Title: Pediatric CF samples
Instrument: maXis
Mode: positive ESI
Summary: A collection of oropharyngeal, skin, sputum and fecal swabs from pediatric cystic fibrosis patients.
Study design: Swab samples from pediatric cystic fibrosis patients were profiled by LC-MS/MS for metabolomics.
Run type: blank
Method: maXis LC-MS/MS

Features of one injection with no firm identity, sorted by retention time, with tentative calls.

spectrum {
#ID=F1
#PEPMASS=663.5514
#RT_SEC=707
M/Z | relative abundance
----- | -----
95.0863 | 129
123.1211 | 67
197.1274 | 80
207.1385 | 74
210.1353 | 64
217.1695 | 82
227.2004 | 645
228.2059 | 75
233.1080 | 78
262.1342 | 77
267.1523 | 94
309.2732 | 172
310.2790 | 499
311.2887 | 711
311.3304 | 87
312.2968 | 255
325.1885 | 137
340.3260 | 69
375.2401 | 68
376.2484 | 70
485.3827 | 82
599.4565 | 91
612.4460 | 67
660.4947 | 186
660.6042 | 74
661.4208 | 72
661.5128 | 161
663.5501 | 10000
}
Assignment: Best ion formula, uncertain: C41H75O6+. This scan alone may not settle the call.

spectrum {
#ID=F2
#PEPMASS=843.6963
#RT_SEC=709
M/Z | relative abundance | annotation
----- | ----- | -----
309.2833 | 478 | 
433.3422 | 10000 | C29H46NaO+
434.3441 | 3911 | 
435.3447 | 509 | 
451.3527 | 3789 | C29H48NaO2+
452.3550 | 1667 | 
662.6032 | 585 | 
664.6248 | 883 | 
665.6237 | 447 | C46H81O2+
682.6570 | 459 | 
683.6282 | 466 | 
841.6419 | 316 | 
}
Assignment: Best ion formula, uncertain: C58H92NaO2+. (p = 0.85)

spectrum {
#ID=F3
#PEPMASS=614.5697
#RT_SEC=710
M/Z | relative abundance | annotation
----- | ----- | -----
151.1206 | 323 | 
167.1063 | 326 | 
177.1210 | 536 | 
209.0896 | 336 | 
227.1975 | 339 | 
249.2192 | 336 | 
257.9900 | 313 | 
273.1454 | 513 | 
279.2299 | 333 | 
283.2643 | 410 | 
303.1976 | 368 | 
309.2763 | 10000 | C20H37O2+
309.3236 | 313 | 
310.2813 | 3105 | 
311.2905 | 649 | 
315.1511 | 475 | 
327.2258 | 846 | 
329.1994 | 323 | 
329.2411 | 478 | 
424.3654 | 355 | 
547.4528 | 310 | 
}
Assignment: Likely formula C37H72O5 ([M+NH4]+, ion C37H76NO5+). (p = 0.77)

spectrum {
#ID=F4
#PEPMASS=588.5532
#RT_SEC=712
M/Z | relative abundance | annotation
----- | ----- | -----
149.0951 | 325 | 
275.1595 | 1104 | 
283.2622 | 10000 | C18H35O2+
284.2638 | 2445 | 
303.1928 | 563 | 
}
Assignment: [M+NH4]+ of C35H70O5; a weak lead is 2-[2-(2-tridecoxyethoxy)ethoxy]ethyl hexadecanoate, CCCCCCCCCCCCCCCC(=O)OCCOCCOCCOCCCCCCCCCCCCC or something close to it. (p = 0.50).
Possible structures for C35H70O5 [M+NH4]+ (probability): 2-[2-(2-tridecoxyethoxy)ethoxy]ethyl hexadecanoate, CCCCCCCCCCCCCCCC(=O)OCCOCCOCCOCCCCCCCCCCCCC, p=50% | none of these, p=50%

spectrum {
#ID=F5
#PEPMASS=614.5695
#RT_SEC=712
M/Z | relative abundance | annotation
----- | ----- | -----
87.0404 | 333 | 
111.1205 | 315 | 
189.1687 | 377 | 
209.1119 | 487 | 
277.1811 | 383 | 
301.1739 | 318 | 
305.1712 | 446 | 
309.2770 | 10000 | C20H37O2+
310.2840 | 1444 | 
311.2976 | 1307 | 
312.2965 | 315 | 
329.2041 | 674 | 
330.2051 | 315 | 
497.2249 | 380 | 
611.3433 | 333 | 
612.4745 | 371 | 
}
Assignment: Likely formula C37H72O5 ([M+NH4]+, ion C37H76NO5+). (p = 0.77)

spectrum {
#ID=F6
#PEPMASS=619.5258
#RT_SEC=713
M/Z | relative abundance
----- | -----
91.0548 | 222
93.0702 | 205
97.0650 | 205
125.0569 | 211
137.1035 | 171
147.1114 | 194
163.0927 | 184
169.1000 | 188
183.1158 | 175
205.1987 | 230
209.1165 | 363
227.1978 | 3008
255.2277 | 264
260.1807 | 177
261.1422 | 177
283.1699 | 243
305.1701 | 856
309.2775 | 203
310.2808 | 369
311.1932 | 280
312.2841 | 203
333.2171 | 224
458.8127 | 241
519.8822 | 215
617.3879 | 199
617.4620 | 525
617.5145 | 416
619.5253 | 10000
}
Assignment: Best ion formula, uncertain: C37H72NaO5+. This ion alone may not settle the call.

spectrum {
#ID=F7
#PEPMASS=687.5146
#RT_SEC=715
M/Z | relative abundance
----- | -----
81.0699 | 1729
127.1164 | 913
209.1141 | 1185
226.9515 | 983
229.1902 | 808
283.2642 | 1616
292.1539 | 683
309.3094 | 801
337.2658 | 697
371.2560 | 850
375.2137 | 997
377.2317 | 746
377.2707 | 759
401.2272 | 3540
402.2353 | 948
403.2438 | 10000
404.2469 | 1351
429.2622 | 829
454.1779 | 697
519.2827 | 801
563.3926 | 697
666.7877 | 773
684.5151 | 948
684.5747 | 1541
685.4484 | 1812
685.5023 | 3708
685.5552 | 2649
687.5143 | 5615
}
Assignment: Candidate ion formulas, none certain: C40H72NaO7+ (score 0.11, explains 52%). By mass alone: 81.0699 C6H9+.

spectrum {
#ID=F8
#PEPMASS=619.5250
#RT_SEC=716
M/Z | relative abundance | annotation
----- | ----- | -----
82.0743 | 309 | 
93.0714 | 240 | 
99.0463 | 369 | 
105.0683 | 195 | 
115.0748 | 235 | C6H11O2+
117.1077 | 199 | 
119.0518 | 209 | 
121.0980 | 168 | 
123.0823 | 272 | 
188.1485 | 168 | 
209.1146 | 694 | C10H18NaO3+
227.2001 | 2913 | C14H27O2+
228.2037 | 176 | 
233.1744 | 211 | C12H25O4+
283.2630 | 203 | C18H35O2+
291.1611 | 178 | 
305.1729 | 342 | 
309.2717 | 252 | 
311.2847 | 244 | 
319.1899 | 301 | 
320.2031 | 184 | 
413.3460 | 160 | 
615.5771 | 170 | 
617.4153 | 215 | 
617.4727 | 569 | 
617.5319 | 565 | 
617.5814 | 213 | 
619.5250 | 10000 | C37H72NaO5+ (precursor)
}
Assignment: Likely formula C37H72O5 ([M+Na]+, ion C37H72NaO5+). This ion alone may not settle the call. (p = 0.77)

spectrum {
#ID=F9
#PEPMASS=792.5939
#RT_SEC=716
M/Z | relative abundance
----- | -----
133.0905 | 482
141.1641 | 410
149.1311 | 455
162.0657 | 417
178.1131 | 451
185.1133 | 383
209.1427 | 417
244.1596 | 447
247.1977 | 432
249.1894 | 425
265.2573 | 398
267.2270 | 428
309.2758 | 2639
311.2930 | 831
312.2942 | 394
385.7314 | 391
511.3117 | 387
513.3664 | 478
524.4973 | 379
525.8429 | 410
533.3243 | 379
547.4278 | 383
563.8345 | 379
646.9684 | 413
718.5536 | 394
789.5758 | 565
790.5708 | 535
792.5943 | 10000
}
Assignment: Best ion formula, uncertain: C44H83NNaO9+. This ion alone may not settle the call.

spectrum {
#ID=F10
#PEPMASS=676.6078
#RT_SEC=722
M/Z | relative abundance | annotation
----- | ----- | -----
133.0868 | 429 | 
283.2623 | 10000 | C18H35O2+
284.2688 | 1281 | 
325.2700 | 383 | 
337.1030 | 1356 | 
365.1348 | 2588 | 
366.1295 | 498 | 
563.3928 | 619 | 
673.5065 | 750 | 
674.5059 | 520 | 
}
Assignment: [M+NH4]+ of C39H78O7; a weak lead is CCCCCCCCCCCCCCCC(=O)OCCOCCOCCOCCOCCOCCCCCCCCCCCCC or something close to it. (p = 0.69).
Possible structures for C39H78O7 [M+NH4]+ (probability): CCCCCCCCCCCCCCCC(=O)OCCOCCOCCOCCOCCOCCCCCCCCCCCCC, p=69% | none of these, p=31%

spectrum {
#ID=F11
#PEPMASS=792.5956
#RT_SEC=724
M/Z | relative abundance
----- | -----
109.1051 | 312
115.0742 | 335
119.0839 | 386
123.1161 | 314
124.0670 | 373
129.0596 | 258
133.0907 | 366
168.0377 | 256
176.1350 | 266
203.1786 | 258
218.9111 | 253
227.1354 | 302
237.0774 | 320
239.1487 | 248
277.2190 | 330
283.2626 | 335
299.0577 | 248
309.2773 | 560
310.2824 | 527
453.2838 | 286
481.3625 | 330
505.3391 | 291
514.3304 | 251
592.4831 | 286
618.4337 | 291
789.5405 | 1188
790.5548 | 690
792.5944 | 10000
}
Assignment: Best ion formula, uncertain: C44H83NNaO9+. This ion alone may not settle the call.

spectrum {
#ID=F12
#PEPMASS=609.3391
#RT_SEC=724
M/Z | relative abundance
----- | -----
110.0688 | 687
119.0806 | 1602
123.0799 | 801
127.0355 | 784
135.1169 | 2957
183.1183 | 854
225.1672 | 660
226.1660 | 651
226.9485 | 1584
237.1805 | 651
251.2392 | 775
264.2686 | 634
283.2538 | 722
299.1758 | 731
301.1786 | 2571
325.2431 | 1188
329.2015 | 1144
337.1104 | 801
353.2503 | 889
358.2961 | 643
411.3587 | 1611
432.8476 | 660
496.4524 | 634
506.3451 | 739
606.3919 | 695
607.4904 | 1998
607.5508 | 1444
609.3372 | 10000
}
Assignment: By mass alone: 135.1169 C10H15+, 119.0806 C4H11N2O2+.

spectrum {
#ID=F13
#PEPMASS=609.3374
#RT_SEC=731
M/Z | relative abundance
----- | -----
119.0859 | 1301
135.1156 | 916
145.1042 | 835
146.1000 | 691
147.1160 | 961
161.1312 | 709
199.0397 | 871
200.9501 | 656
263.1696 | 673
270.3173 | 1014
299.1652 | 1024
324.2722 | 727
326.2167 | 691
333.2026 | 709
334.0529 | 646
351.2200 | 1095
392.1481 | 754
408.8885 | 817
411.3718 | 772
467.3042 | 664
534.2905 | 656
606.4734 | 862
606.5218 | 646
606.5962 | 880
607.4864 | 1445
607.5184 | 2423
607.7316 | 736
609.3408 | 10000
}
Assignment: By mass alone: 161.1312 C12H17+, 147.1160 C11H15+, 135.1156 C10H15+, 119.0859 C9H11+.

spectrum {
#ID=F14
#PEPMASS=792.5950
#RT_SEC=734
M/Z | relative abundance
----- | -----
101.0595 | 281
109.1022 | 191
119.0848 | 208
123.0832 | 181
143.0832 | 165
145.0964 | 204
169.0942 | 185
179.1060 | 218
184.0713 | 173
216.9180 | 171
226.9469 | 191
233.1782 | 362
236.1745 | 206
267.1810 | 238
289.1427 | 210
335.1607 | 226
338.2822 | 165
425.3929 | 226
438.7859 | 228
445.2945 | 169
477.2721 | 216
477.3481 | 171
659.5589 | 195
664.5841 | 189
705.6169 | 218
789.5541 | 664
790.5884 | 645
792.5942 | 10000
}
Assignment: Best ion formula, uncertain: C44H83NNaO9+. This ion alone may not settle the call.

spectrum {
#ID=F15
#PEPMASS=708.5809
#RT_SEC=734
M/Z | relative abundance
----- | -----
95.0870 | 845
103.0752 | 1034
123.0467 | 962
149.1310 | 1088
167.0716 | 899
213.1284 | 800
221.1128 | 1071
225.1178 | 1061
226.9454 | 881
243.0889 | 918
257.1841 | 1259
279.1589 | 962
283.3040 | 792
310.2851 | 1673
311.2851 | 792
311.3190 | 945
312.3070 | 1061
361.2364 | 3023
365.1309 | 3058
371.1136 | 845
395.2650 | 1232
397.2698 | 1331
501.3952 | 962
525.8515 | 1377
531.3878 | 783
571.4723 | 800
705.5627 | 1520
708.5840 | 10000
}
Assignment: By mass alone: 103.0752 C5H11O2+.

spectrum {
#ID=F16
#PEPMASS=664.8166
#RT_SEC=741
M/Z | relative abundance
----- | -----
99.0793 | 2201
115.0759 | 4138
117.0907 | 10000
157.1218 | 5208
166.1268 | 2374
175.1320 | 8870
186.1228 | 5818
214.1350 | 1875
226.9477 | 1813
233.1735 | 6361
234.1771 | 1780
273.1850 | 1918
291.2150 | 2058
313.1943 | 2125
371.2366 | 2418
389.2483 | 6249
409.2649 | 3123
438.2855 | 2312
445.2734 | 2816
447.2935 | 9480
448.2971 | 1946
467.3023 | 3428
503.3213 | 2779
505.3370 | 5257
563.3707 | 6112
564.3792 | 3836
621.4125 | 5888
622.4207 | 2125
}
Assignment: By mass alone: 157.1218 C9H17O2+, 117.0907 C6H13O2+.

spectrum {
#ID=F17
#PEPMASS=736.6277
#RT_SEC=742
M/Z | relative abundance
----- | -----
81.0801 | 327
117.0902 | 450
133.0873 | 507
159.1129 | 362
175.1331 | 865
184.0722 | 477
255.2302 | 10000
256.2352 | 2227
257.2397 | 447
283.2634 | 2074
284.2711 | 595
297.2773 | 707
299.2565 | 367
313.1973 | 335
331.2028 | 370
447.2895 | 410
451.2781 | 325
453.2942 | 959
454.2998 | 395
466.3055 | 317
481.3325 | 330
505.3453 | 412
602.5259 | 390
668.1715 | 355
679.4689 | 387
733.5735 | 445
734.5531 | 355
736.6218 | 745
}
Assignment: Candidate ion formulas, none certain: C41H86NO9+ (score 0.36, explains 63%).

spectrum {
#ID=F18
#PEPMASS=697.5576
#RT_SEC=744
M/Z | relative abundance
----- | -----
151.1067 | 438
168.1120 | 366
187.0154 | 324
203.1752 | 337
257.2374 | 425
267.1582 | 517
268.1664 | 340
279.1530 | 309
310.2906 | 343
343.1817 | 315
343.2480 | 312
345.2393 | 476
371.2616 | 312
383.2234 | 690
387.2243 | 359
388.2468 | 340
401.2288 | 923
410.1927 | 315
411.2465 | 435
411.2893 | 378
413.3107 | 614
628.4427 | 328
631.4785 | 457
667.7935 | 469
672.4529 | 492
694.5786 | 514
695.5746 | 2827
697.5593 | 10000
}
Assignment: By mass alone: 168.1120 C8H14N3O+, 151.1067 C5H15N2O3+.

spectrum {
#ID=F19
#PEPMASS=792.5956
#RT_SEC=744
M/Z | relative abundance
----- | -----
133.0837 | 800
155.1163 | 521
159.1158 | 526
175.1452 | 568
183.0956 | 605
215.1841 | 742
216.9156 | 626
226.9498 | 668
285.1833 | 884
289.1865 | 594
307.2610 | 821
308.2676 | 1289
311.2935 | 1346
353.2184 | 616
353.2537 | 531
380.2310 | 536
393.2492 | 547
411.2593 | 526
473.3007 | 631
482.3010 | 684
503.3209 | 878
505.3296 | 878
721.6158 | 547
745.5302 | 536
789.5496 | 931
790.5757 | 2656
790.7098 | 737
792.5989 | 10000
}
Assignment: By mass alone: 159.1158 C12H15+.
